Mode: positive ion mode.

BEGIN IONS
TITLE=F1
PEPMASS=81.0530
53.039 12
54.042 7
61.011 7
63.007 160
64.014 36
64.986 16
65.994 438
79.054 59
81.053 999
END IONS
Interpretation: Ion formula probably C5H6N+. The selected precursor is its M+1 isotope peak. Observed at 18.3 min.

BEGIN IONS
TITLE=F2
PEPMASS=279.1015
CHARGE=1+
57.070 134
67.054 111 C5H7+
69.070 73
81.070 178 C6H9+
83.086 42
91.054 43 C7H7+
93.070 41 C7H9+
95.086 149
107.086 64
109.101 143
119.086 36
121.101 86
123.117 74
127.112 79
135.117 79
149.133 37
161.132 34
167.086 237 C13H11+
179.086 84 C14H11+
195.081 405 C14H11O+ loss of C4H4O2
205.065 71 C15H9O+ loss of C3H6O2
223.076 999 C15H11O2+ loss of C3H4O
233.060 202 C16H9O2+ loss of C2H6O
251.070 238 C16H11O3+ loss of C2H4
251.107 36
261.091 37
261.185 40
261.221 50
END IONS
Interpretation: C18H15O3+; most likely C18H14O3 as [M+H]+. No structure assigned. (p = 0.79). Observed at 18.3 min.
Possible structures (probability): 2-ethoxy-3-phenylnaphthalene-1,4-dione, CCOC1=C(c2ccccc2)C(=O)c2ccccc2C1=O as [M+H]+, p=0.49; 2-ethoxy-6-phenylnaphthalene-1,4-dione, CCOC1=CC(=O)c2cc(-c3ccccc3)ccc2C1=O as [M+H]+, p=0.07; ethyl 2-[3-(2-hydroxyphenyl)prop-2-enoyl]benzoate, CCOC(=O)c1ccccc1C(=O)C=Cc1ccccc1O as [M+H-H2O]+, p=0.04; CCOC1=C(c2ccccc2)C(=O)C(=O)c2ccccc21 as [M+H]+ (in silico), p=0.03; other, p=0.37

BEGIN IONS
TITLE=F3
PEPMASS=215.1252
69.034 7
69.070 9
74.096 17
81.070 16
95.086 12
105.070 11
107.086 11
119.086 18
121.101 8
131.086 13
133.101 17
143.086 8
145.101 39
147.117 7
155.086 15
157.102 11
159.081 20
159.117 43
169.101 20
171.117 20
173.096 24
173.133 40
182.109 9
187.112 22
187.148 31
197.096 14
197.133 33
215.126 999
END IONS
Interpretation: By mass alone: 74.096 C4H12N+. Formula: undetermined. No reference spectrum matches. Observed at 18.3 min.

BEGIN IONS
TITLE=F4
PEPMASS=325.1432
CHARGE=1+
69.070 49 C5H9+
81.070 58 C6H9+
91.054 43 C7H7+
95.049 42 C6H7O+
95.086 74 C7H11+
107.086 48 C8H11+
109.101 49 C8H13+
121.101 60 C9H13+
129.070 60 C10H9+
159.117 56 C12H15+
167.086 135 C13H11+
179.086 164 C14H11+
195.081 263 C14H11O+
205.065 105 C15H9O+
205.159 48
223.076 999 C15H11O2+
233.060 613
233.154 88
237.113 54 C13H17O4+ loss of C7H4
251.071 284 C16H11O3+ loss of C4H10O
251.107 325 C17H15O2+ loss of C3H6O2
265.159 41
279.177 50
293.187 51
293.212 48
307.171 174
307.205 54
325.142 230 C20H21O4+ precursor
END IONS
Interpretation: C20H21O4+; most likely C20H20O4 as [M+H]+. No structure assigned. (p = 0.82). Observed at 18.3 min.

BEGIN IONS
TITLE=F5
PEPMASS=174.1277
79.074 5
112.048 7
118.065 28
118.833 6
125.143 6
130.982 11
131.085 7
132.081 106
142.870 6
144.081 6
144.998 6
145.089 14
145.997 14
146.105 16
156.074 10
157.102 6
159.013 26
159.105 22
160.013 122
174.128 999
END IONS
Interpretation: C12H16N+; most likely C12H15N as [M+H]+. No structure assigned. Observed at 18.3 min.

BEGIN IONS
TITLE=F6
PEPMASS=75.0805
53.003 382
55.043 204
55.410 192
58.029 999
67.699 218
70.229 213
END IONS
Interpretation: C4H11O+; most likely C4H10O as [M+H]+. No structure assigned. Observed at 18.3 min.

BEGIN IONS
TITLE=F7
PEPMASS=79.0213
61.011 219 C2H5S+ loss of H2O
62.019 54
62.990 23
63.998 639
79.021 999 C2H7OS+ precursor
END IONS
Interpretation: Dimethyl sulfoxide, C[S+](C)[O-]; C2H6OS, [M+H]+. No standard was run. (p = 0.90). Observed at 18.3 min.
Possible structures for C2H6OS [M+H]+ (probability): Dimethyl sulfoxide, C[S+](C)[O-], p=0.90; other, p=0.10

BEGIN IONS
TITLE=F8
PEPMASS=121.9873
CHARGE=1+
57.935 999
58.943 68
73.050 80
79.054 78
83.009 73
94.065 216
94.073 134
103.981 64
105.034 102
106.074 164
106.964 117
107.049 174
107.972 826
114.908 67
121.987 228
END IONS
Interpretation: Likely inorganic or metal-containing ion. This scan alone may not settle the call. (p = 0.78). Observed at 18.4 min.

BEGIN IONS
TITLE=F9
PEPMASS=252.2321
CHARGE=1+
55.054 144 C4H7+
57.070 187 C4H9+
67.054 284 C5H7+
69.070 285 C5H9+
81.070 534 C6H9+
83.086 272 C6H11+
95.086 742 C7H11+
97.101 235 C7H13+
100.076 145 C5H10NO+
109.101 366 C8H13+
114.092 119 C6H12NO+
119.086 171 C9H11+
121.101 229 C9H13+
123.117 277 C9H15+
133.101 285 C10H13+
135.117 255 C10H15+
137.133 262 C10H17+
147.117 220
149.133 112 C11H17+
151.148 198 C11H19+
161.133 233
168.089 266
193.196 119 C14H25+ loss of C2H5NO
196.084 294
217.195 999 C16H25+ loss of H2O + NH3
224.079 355
235.206 571 C16H27O+ loss of NH3
252.232 619 C16H30NO+ precursor
END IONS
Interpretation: Tentatively the lipid FA 16:2 amide (C16H29NO, [M+H]+). (p = 0.53). Observed at 18.4 min.

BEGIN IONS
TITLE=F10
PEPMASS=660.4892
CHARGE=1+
57.034 33
59.049 999 C3H7O+
69.070 18
73.028 13
83.086 12
85.065 13
87.044 11
87.081 14
89.060 65 C4H9O2+
97.101 15
99.081 16
101.060 49 C5H9O2+
103.076 833 C5H11O2+
115.076 25
117.091 83 C6H13O2+
133.086 35
143.107 11
161.117 139 C8H17O3+
175.133 11
END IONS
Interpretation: C32H70NO12+; most likely C32H66O12 as [M+NH4]+. No structure assigned. Class: Organooxygen compounds. (p = 0.85). Observed at 18.4 min.

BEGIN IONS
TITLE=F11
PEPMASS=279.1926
57.070 98 C4H9+
67.054 121 C5H7+
69.070 94 C5H9+
81.070 225 C6H9+
91.054 72 C7H7+
95.086 261 C7H11+
97.065 63 C6H9O+
107.086 63 C8H11+
109.101 233 C8H13+
121.101 105 C9H13+
123.117 103 C9H15+
127.112 67 C8H15O+
135.117 121 C10H15+
137.096 173 C9H13O+
149.133 76 C11H17+
159.081 111
167.085 137
179.086 92
191.144 92 C13H19O+ loss of C2H9NaO2
195.081 240
205.065 71
219.138 85
223.076 587
233.060 124
251.070 107
261.185 71
261.221 71
279.193 999 C15H28NaO3+ precursor
END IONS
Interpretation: Ion formula probably C15H28NaO3+. This ion alone may not settle the call. (p = 0.68). Observed at 18.4 min.

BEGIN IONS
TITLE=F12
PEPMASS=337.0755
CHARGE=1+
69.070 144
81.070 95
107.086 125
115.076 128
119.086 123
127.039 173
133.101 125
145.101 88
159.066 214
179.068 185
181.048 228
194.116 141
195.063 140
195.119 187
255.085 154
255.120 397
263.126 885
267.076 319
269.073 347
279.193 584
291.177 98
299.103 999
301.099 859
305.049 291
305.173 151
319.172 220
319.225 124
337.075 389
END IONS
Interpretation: Losses from the precursor: CH4O to 305.049, HCl to 301.099. By mass alone: 145.101 C11H13+, 133.101 C10H13+, 127.039 C6H7O3+, 119.086 C9H11+, 115.076 C6H11O2+, 107.086 C8H11+, 81.070 C6H9+, 69.070 C5H9+. Formula: undetermined. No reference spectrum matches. Observed at 18.4 min.

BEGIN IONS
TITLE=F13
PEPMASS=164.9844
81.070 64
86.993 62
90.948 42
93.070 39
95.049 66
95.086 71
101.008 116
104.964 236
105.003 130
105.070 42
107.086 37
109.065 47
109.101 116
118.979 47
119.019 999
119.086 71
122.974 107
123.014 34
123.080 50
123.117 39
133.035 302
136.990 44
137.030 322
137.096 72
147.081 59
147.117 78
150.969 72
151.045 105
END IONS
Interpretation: Losses from the precursor: C2H2O to 122.974, C2H4O2 to 104.964. Formula: undetermined. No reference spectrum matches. Observed at 18.4 min.

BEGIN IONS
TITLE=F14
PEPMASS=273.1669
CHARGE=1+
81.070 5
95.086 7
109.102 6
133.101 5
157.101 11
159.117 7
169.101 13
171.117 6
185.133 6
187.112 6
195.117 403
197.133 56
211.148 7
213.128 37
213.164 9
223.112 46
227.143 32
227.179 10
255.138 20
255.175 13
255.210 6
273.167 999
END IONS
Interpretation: Candidate ion formulas, none certain: C18H25S+, score 0.11. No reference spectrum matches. Observed at 18.5 min.

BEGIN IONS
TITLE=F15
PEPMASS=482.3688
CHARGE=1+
53.003 12
57.034 999 C3H5O+
59.049 339 C3H7O+
69.070 13
81.070 61 C6H9+
97.065 22
99.081 200 C6H11O+
101.096 43 C6H13O+
115.076 175 C6H11O2+
117.091 74 C6H13O2+
157.123 248 C9H17O2+
175.133 11
END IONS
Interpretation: C24H52NO8+; most likely C24H48O8 as [M+NH4]+. No structure assigned. Class: Organooxygen compounds. (p = 0.89). Observed at 18.5 min.
Possible structures for C24H48O8 [M+NH4]+ (probability): C=CCOCC(C)OCC(C)OCC(C)OCC(C)OCC(C)OCC(C)OCC(C)O (in silico), p=0.22; other, p=0.78

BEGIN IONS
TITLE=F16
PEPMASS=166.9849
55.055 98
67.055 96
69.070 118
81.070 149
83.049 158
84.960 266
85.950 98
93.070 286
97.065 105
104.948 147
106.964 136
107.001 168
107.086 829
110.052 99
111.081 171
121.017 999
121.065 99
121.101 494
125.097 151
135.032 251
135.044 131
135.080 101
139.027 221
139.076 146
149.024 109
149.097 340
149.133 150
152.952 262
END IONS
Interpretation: Likely inorganic or metal-containing ion. This scan alone may not settle the call. (p = 0.78). Observed at 18.5 min.

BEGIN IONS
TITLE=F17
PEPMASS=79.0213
61.011 223 C2H5S+ loss of H2O
62.019 53
62.990 24
63.998 644
79.021 999 C2H7OS+ precursor
END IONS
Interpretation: Dimethyl sulfoxide, C[S+](C)[O-]; C2H6OS, [M+H]+. No standard was run. (p = 0.90). Observed at 18.5 min.
Possible structures for C2H6OS [M+H]+ (probability): Dimethyl sulfoxide, C[S+](C)[O-], p=0.90; other, p=0.10

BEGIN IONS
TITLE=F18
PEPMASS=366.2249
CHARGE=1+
164.105 36
178.121 286 C9H17NNaO+
194.115 999 C9H17NNaO2+
196.095 121 C8H15NNaO3+
208.095 110 C9H15NNaO3+
220.131 10
222.110 81 C10H17NNaO3+
238.142 130 C11H21NNaO3+
240.121 111 C10H19NNaO4+
283.115 73
284.119 155
334.237 36
348.133 13
348.222 13
366.226 310 C18H33NNaO5+ precursor
END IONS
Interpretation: Ion formula probably C18H33NNaO5+. This ion alone may not settle the call. (p = 0.69). Observed at 18.5 min.

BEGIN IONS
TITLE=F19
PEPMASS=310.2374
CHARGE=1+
57.070 565 C4H9+
67.055 78 C5H7+
70.040 743
81.070 104 C6H9+
83.086 84 C6H11+
93.070 85 C7H9+
95.049 80 C6H7O+
105.070 83 C8H9+
107.086 141 C8H11+
109.101 196 C8H13+
121.102 120 C9H13+
127.112 507 C8H15O+
131.086 99 C10H11+
133.102 81 C10H13+
135.117 82 C10H15+
139.076 71 C8H11O2+
147.117 127 C11H15+
149.096 409 C10H13O+
163.112 117 C11H15O+
179.143 259 C12H19O+
183.139 80 C11H19O2+
191.107 76
207.172 128
229.196 100 C17H25+ loss of CH7NO3
247.206 999 C17H27O+ loss of CH5NO2
257.191 76 C18H25O+ loss of 2 H2O + NH3
275.201 490 C18H27O2+ loss of H2O + NH3
293.211 327 C18H29O3+ loss of NH3
END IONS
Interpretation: Ion formula probably C18H32NO3+. (p = 0.79). Observed at 18.6 min.

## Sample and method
Acquired on: Q Exactive HF
Study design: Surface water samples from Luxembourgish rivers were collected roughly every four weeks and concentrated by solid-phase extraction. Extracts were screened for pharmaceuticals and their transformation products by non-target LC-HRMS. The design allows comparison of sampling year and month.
Method: LC-HRMS Q Exactive HF, positive mode
Setting: river, Luxembourg monitoring
Extract: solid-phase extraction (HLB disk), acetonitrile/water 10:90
Material: river surface water
Data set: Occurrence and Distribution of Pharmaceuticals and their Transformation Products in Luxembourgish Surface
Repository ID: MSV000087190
